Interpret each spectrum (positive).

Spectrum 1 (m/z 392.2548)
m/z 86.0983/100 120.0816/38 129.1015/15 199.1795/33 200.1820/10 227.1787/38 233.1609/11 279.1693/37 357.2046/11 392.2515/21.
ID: Ion formula probably C21H34N3O4+. Retention 215 s.

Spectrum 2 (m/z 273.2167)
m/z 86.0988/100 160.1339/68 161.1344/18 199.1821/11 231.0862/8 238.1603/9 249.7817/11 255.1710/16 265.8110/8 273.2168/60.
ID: Ion formula probably C14H29N2O3+. This scan alone may not settle the call. Much of the strong signal is not assigned to this ion. Retention 219 s.

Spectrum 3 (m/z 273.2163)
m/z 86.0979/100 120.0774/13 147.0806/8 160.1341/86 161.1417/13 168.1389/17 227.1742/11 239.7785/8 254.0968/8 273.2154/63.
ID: Mass differences fit C2H6O to 227.1742. Fragments with one fitting formula: 168.1389 C10H18NO+, 160.1341 C8H18NO2+. No confident formula. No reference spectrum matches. Retention 221 s.

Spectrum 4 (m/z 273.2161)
m/z 86.0979/99 87.0981/8 129.1023/8(C6H13N2O+) 139.0726/5 160.1334/100(C8H18NO2+) 161.1379/8 199.1776/9 227.1725/5 255.1673/7 273.2168/84(C14H29N2O3+ precursor).
ID: Likely formula C14H28N2O3 ([M+H]+, ion C14H29N2O3+). This scan alone may not settle the call. Estimated probability 0.77. Retention 222 s.

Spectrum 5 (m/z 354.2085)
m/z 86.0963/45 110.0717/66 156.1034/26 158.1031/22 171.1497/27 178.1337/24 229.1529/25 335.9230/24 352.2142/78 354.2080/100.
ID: Fragments with one fitting formula: 86.0963 C5H12N+. No confident formula. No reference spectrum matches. Retention 229 s.

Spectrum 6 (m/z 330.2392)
m/z 86.0975/30(C5H12N+) 110.0692/6 143.1183/32(C7H15N2O+) 160.1333/100(C8H18NO2+) 161.1319/7(C12H17+) 169.1047/10 171.1165/10(C13H15+) 184.0104/6 216.1010/9 223.1768/8.
ID: Likely formula C16H31N3O4 ([M+H]+, ion C16H32N3O4+). This scan alone may not settle the call. Estimated probability 0.71. Retention 230 s.

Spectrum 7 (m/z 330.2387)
m/z 86.0986/17 87.1020/10 143.1171/32(C7H15N2O+) 160.1328/100(C8H18NO2+) 161.1366/6 171.1139/11(C8H15N2O2+) 223.1582/9 311.2881/5 323.1554/7 327.9216/7.
ID: Likely formula C16H31N3O4 ([M+H]+, ion C16H32N3O4+). Estimated probability 0.76. Retention 231 s.

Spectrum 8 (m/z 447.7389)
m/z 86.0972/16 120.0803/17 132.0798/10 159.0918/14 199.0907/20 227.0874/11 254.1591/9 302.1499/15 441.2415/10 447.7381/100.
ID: Fragments with one fitting formula: 159.0918 C10H11N2+, 120.0803 C8H10N+, 86.0972 C5H12N+. No confident formula. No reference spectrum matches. Retention 232 s.

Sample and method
Organism: Mus musculus
MS platform: maXis
Preparation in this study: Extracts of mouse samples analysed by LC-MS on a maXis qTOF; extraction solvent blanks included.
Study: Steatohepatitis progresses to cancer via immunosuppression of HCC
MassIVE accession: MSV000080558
